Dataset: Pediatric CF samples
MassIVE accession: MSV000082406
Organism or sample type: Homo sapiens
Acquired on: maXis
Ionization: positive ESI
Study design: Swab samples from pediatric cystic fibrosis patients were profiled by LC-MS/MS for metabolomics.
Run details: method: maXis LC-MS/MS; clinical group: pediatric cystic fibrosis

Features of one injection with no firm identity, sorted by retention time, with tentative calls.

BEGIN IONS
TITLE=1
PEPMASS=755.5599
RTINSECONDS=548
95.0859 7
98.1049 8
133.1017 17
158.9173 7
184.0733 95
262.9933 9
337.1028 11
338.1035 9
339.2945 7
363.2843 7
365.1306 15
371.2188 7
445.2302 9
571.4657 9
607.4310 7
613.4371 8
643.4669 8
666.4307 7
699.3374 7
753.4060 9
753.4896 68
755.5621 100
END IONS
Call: Small ions: 95.0859 C7H11+.

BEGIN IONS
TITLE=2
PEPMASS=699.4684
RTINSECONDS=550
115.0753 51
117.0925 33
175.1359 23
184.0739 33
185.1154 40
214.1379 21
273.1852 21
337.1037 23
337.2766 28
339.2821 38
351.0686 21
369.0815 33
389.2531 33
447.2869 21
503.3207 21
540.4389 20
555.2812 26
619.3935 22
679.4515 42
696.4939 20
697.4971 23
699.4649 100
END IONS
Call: Small ions: 115.0753 C6H11O2+.

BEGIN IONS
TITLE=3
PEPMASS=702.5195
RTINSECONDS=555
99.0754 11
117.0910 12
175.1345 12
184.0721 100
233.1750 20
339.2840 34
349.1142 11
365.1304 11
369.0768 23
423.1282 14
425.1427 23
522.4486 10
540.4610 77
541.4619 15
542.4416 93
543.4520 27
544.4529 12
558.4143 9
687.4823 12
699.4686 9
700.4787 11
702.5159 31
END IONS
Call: Small ions: 117.0910 C6H13O2+.

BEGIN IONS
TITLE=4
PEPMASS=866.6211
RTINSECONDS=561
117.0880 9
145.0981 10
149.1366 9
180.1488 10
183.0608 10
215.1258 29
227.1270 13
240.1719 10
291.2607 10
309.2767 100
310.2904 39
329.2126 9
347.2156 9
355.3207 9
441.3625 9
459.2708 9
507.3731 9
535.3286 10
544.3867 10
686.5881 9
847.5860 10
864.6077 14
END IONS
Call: Best ion formula, uncertain: C47H90NNaO9P+. Another ion of the same compound would help confirm this. Confidence 0.57.
Assigned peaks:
- 215.1258 = C9H20NaO4+
- 227.1270 = C12H19O4+
- 355.3207 = C22H43O3+
- 544.3867 = C31H56NNaO3P+

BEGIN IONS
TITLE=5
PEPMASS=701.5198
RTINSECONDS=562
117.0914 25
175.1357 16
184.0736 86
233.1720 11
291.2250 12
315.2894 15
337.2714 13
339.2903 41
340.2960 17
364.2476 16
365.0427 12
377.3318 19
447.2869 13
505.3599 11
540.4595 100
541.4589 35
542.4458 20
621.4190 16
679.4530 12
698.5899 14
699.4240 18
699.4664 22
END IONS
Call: Tentative formulas, best first: C38H74N2O7P+ (score 0.16, explains 75%). Small ions: 117.0914 C6H13O2+.

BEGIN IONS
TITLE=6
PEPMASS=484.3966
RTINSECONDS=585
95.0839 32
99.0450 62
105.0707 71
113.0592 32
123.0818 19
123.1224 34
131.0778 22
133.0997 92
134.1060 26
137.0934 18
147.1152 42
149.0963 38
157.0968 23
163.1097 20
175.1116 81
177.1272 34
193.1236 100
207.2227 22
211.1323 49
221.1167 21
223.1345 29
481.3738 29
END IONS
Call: Best ion formula, uncertain: C28H54NO5+. A better scan would help confirm this.

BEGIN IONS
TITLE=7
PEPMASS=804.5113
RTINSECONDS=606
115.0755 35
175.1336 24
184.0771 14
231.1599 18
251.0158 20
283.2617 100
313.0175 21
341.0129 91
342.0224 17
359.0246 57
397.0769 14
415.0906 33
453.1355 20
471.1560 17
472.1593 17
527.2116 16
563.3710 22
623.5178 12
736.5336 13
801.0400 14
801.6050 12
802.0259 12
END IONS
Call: Small ions: 115.0755 C6H11O2+.

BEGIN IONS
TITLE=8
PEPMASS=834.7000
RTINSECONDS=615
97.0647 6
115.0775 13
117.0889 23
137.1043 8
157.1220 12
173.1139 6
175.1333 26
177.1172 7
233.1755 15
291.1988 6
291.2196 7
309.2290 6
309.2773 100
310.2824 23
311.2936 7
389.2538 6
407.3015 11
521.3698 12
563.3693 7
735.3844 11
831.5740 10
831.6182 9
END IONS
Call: Small ions: 157.1220 C9H17O2+, 97.0647 C6H9O+.
